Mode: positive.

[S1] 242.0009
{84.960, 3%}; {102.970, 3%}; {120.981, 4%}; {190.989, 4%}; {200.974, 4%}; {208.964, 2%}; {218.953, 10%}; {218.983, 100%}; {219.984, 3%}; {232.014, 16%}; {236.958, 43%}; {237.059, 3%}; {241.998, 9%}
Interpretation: Reads as inorganic or metal-containing ion. Estimated probability 0.80. Retention 33 s.

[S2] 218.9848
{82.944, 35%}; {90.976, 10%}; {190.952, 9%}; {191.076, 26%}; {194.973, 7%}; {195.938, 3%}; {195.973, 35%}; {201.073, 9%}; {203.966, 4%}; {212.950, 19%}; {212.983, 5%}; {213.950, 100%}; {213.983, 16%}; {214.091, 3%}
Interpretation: Reads as inorganic or metal-containing ion. Estimated probability 0.80. Retention 34 s.

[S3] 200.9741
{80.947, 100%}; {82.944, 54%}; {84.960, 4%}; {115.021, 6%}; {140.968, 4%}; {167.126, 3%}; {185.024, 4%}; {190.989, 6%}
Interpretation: Reads as inorganic or metal-containing ion. Estimated probability 0.80. Retention 34 s.

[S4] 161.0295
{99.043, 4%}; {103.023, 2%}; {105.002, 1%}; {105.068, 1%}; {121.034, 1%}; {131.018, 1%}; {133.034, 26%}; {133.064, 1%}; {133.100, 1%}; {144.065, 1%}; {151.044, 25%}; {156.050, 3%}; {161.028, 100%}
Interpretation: Likely magnesium adduct ion: MgC4H9O5+. A better scan would help confirm this. Estimated probability 0.92. Retention 38 s.

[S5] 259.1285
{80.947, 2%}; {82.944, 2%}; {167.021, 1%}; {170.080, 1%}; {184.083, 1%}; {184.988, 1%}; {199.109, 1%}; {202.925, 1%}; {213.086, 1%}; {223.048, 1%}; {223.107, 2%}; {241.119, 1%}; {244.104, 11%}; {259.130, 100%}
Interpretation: Mass differences fit 2 H2O to 223.107. Tentative formulas, best first: C11H19N2O5+ (score 0.80, explains 50%). Top candidate: [M+H]+ of C11H18N2O5. If C11H19N2O5+: fragment formulas: 223.107 C11H15N2O3+, 213.086 C9H13N2O4+, 170.080 C8H12NO3+. Retention 43 s.

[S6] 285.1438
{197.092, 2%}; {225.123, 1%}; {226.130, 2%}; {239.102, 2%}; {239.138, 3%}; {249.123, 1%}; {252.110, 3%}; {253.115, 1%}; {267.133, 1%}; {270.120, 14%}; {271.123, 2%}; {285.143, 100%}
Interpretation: Likely Palythene, CC=CNC1=C(OC)C(=NCC(=O)O)CC(O)(CO)C1 (C13H20N2O5, [M+H]+). Likely class: Carboxylic acids and derivatives. Estimated probability 0.74. Retention 50 s.
Ranked candidates for C13H20N2O5 [M+H]+: Palythene, CC=CNC1=C(OC)C(=NCC(=O)O)CC(O)(CO)C1: 74%; none of these: 26%
Peak assignments: m/z 285.143 C13H21N2O5+ precursor; m/z 270.120 C12H18N2O5+•; m/z 267.133 C13H19N2O4+ (loss of H2O); m/z 252.110 C12H16N2O4+•; m/z 249.123 C13H17N2O3+ (loss of 2 H2O); m/z 239.138 C12H19N2O3+ (loss of CH2O2); m/z 239.102 C11H15N2O4+ (loss of C2H6O); m/z 226.130 C11H18N2O3+•; m/z 225.123 C11H17N2O3+ (*N=C1CC(O)(CO)CC(NC=CC)=C1OC); m/z 197.092 C9H13N2O3+ (loss of C4H8O2)

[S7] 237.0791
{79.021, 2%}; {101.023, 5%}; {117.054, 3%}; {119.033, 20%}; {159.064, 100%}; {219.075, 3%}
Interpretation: Tentative formulas, best first: C9H17O5S+ (score 0.86, explains 83%). Top candidate: [M+H]+ of C9H16O5S. If C9H17O5S+: main product ions: 159.064 C7H11O4+, 119.033 C4H7O4+, 101.023 C4H5O3+. Retention 59 s.

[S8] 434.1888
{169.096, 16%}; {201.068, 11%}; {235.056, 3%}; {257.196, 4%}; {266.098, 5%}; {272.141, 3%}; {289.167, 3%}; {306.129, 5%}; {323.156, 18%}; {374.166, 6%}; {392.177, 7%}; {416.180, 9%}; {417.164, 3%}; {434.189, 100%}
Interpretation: Mass differences fit C2H2O to 392.177, C2H4O2 to 374.166. Tentative formulas, best first: C25H28N3O2S+ (score 0.77, explains 70%). Top candidate: [M+H]+ of C25H27N3O2S. If C25H28N3O2S+: fragment formulas: 392.177 C23H26N3OS+, 374.166 C23H24N3S+, 323.156 C20H23N2S+, 306.129 C20H20NS+, 266.098 C17H16NS+, 235.056 C16H11S+, 201.068 C8H13N2O2S+, 169.096 C8H13N2O2+. Retention 61 s.

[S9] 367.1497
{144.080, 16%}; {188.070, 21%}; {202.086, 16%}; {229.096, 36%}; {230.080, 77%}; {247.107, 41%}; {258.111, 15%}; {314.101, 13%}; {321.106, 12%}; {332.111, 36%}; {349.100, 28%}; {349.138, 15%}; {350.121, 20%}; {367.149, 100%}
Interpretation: Tentatively Tryptophan 2-C-mannoside, NC(Cc1c(C2OC(CO)C(O)C(O)C2O)[nH]c2ccccc12)C(=O)O (C17H22N2O7, [M+H]+). Estimated probability 0.60. Retention 70 s.
Ranked candidates for C17H22N2O7 [M+H]+: Tryptophan 2-C-mannoside, NC(Cc1c(C2OC(CO)C(O)C(O)C2O)[nH]c2ccccc12)C(=O)O: 60%; O=C(O)C1Cc2c([nH]c3ccccc23)C(C(O)C(O)C(O)C(O)CO)N1: 10%; 1-beta-D-Glucopyranosyl-L-tryptophan, NC(Cc1cn(C2OC(CO)C(O)C(O)C2O)c2ccccc12)C(=O)O: 6%; none of these: 24%
Peak assignments: m/z 367.149 C17H23N2O7+ precursor; m/z 350.121 C17H20NO7+ (loss of NH3); m/z 349.138 C17H21N2O6+ (loss of H2O); m/z 332.111 C17H18NO6+ (loss of H2O + NH3); m/z 321.106 C15H17N2O6+ (loss of C2H6O); m/z 314.101 C17H16NO5+ (loss of 2 H2O + NH3); m/z 258.111 C15H16NO3+ (loss of C2H7NO4); m/z 247.107 C13H15N2O3+ (loss of C4H8O4); m/z 230.080 C13H12NO3+ (loss of C4H11NO4); m/z 229.096 C13H13N2O2+ (loss of C4H10O5); m/z 202.086 C12H12NO2+ (loss of C5H11NO5); m/z 188.070 C11H10NO2+ (loss of C6H13NO5); m/z 144.080 C10H10N+

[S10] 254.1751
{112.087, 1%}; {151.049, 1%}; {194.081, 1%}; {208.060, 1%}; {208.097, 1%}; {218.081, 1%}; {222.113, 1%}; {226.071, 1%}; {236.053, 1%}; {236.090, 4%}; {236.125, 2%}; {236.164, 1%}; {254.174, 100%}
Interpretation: Mass differences fit H2O to 236.164. Retention 80 s.

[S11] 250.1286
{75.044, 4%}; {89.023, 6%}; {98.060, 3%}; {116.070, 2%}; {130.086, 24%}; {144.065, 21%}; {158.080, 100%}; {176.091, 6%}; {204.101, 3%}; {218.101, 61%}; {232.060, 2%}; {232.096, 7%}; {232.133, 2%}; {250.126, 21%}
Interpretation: Likely formula C10H19NO6 ([M+H]+, ion C10H20NO6+). Estimated probability 0.87. Retention 82 s.
Ranked candidates for C10H19NO6 [M+H]+: COC1OC(CO)C(O)C(OC)C1NC(C)=O: 10%; COC1OC(CO)C(OC)C(O)C1NC(C)=O: 6%; none of these: 84%
Peak assignments: m/z 250.126 C10H20NO6+ precursor; m/z 218.101 C9H16NO5+ (loss of CH4O); m/z 176.091 C7H14NO4+ (loss of C3H6O2); m/z 158.080 C7H12NO3+ (loss of C3H8O3); m/z 144.065 C6H10NO3+ (loss of C4H10O3); m/z 130.086 C6H12NO2+ (loss of C4H8O4); m/z 89.023 C3H5O3+ (loss of C7H15NO3); m/z 75.044 C3H7O2+ (loss of C7H13NO4)

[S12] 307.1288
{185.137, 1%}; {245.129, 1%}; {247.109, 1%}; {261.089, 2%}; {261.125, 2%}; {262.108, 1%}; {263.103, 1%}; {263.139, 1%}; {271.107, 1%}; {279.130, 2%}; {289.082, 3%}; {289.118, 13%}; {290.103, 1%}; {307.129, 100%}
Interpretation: Unassigned. Retention 83 s.

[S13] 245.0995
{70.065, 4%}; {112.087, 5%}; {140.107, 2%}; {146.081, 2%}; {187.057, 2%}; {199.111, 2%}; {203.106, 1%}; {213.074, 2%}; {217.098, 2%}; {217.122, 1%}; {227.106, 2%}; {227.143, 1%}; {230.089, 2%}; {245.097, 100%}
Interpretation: Mass differences fit CH4O to 213.074. Low-mass fragments fit 112.087 C5H10N3+, 70.065 C4H8N+. Often a marker: 70.065 (proline immonium); isomers are possible. Retention 85 s.

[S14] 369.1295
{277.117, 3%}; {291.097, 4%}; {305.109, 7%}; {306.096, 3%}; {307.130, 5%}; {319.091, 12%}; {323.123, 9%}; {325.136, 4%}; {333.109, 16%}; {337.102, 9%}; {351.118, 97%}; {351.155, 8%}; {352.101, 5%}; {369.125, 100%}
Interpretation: Mass differences fit H2O to 351.118. Tentative formulas, best first: C16H21N2O8+ (score 0.70, explains 67%). Top candidate: [M+H]+ of C16H20N2O8. If C16H21N2O8+: peaks explained: 352.101 C16H18NO8+, 351.118 C16H19N2O7+, 337.102 C15H17N2O7+, 319.091 C15H15N2O6+, 291.097 C14H15N2O5+. Retention 95 s.

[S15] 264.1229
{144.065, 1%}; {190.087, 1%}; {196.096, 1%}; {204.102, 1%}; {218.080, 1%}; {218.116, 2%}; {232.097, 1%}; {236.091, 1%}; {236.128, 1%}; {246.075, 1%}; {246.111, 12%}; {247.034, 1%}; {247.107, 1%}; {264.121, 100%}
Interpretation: Likely formula C14H17NO4 ([M+H]+, ion C14H18NO4+). Estimated probability 0.71. Retention 98 s.
Peak assignments: m/z 264.121 C14H18NO4+ precursor; m/z 246.111 C14H16NO3+ (loss of H2O); m/z 236.091 C12H14NO4+ (loss of C2H4); m/z 218.116 C13H16NO2+ (loss of CH2O2); m/z 218.080 C12H12NO3+ (loss of C2H6O); m/z 196.096 C10H14NO3+ (loss of C4H4O); m/z 144.065 C6H10NO3+ (loss of C8H8O)

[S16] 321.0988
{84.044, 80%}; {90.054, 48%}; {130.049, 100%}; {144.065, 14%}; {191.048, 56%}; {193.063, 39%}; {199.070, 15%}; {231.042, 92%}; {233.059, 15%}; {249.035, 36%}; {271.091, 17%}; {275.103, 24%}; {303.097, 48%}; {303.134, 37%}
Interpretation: Low-mass fragments fit 130.049 C5H8NO3+, 90.054 C3H8NO2+, 84.044 C4H6NO+. Often a marker: 84.044 (glutamate or glutamine fragment); isomers are possible. Retention 105 s.

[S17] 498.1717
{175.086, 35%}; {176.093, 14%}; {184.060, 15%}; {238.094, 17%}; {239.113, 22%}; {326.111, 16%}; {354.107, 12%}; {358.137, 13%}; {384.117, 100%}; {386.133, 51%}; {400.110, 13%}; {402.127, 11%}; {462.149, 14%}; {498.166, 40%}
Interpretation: Likely calcium adduct ion: CaC17H34N2O12+. Estimated probability 0.53. Retention 113 s.

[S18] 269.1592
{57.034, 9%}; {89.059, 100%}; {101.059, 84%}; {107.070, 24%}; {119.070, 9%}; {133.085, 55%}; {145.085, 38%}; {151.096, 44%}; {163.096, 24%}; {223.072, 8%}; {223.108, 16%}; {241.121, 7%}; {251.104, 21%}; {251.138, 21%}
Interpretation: Tentative formulas, best first: C11H25O7+ (score 0.84, explains 67%). Top candidate: [M+H]+ of C11H24O7. If C11H25O7+: main product ions: 163.096 C7H15O4+, 151.096 C6H15O4+, 145.085 C7H13O3+, 133.085 C6H13O3+, 119.070 C5H11O3+, 107.070 C4H11O3+, 101.059 C5H9O2+, 89.059 C4H9O2+, 57.034 C3H5O+. Retention 114 s.

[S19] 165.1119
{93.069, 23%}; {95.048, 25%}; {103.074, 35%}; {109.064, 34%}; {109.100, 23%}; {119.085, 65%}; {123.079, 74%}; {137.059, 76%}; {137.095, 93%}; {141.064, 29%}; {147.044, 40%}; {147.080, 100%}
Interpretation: The ion is C7H17O4+. Retention 119 s.

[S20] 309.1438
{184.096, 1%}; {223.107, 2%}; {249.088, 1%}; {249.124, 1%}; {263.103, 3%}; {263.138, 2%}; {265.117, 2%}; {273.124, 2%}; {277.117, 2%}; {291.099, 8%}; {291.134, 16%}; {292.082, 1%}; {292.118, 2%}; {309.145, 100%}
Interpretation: Mass differences fit CH4O to 277.117, CH2O2 to 263.138. Retention 120 s.

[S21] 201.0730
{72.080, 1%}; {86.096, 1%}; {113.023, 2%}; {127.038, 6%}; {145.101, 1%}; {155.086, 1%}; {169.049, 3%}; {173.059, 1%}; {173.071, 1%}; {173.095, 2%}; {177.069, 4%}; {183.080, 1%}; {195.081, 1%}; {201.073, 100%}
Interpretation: Low-mass fragments fit 169.049 C8H9O4+, 127.038 C6H7O3+. Retention 122 s.

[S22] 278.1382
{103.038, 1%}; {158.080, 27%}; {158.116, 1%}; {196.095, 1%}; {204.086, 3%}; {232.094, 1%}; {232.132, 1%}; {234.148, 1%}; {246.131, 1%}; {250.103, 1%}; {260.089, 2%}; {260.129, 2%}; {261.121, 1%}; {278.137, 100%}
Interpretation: Tentative composition C15H20NO4+. Estimated probability 0.85. Retention 125 s.
Peak assignments: m/z 278.137 C15H20NO4+ precursor; m/z 158.116 C8H16NO2+ (loss of C7H4O2); m/z 158.080 C7H12NO3+ (loss of C8H8O)

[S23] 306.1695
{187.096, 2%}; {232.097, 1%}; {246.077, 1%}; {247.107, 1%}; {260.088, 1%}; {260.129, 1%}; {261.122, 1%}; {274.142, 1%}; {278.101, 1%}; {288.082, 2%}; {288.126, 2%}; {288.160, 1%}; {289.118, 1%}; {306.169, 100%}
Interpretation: Tentative composition C17H24NO4+. A better scan would help confirm this. Retention 126 s.

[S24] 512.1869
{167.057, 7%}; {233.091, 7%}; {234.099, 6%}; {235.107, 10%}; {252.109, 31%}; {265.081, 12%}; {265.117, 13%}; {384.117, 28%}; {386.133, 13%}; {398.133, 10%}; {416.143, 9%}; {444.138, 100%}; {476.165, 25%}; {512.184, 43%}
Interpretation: Likely calcium adduct ion: CaC18H36N2O12+. Estimated probability 0.55. Retention 138 s.

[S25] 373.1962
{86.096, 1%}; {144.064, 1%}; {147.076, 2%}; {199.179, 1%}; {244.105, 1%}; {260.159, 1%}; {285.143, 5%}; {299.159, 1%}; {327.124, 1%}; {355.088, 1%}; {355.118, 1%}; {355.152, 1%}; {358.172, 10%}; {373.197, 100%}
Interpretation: Tentative formulas, best first: C17H29N2O7+ (score 0.63, explains 69%). If C17H29N2O7+: assigned ions: 299.159 C14H23N2O5+, 285.143 C13H21N2O5+, 199.179 C11H23N2O+, 147.076 C5H11N2O3+, 144.064 C6H10NO3+, 86.096 C5H12N+. Retention 143 s.

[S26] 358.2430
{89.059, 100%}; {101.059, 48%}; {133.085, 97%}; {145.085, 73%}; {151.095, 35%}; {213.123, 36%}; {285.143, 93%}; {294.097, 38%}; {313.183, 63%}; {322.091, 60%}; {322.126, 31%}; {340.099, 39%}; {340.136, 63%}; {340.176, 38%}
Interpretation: Likely formula C15H32O8 ([M+NH4]+, ion C15H36NO8+). Retention 145 s.

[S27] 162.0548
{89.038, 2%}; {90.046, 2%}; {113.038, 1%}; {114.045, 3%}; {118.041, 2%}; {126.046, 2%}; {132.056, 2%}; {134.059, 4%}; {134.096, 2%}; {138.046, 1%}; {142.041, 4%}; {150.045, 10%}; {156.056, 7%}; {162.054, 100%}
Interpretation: The ion is C9H8NO2+. Retention 150 s.

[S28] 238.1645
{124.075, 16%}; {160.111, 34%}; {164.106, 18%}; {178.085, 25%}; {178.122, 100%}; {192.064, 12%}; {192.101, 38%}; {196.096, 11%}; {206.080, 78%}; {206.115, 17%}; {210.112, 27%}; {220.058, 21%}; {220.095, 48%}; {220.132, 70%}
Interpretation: No annotation. Retention 184 s.

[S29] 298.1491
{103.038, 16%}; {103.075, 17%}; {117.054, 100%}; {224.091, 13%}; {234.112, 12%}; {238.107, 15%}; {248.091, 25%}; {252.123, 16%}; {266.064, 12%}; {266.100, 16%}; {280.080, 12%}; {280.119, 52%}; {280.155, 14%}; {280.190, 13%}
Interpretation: Tentative composition C11H24NO8+. Retention 186 s.

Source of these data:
Source given for the study: environmental samples
MS platform: LTQ Orbitrap Elite
Setting: surf zone
Site: Imperial Beach
Method: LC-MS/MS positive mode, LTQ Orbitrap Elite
Material: seawater or river water
Latitude and longitude as deposited: 32.58 N, 117.13 W
Extract: PPL solid-phase extraction
Data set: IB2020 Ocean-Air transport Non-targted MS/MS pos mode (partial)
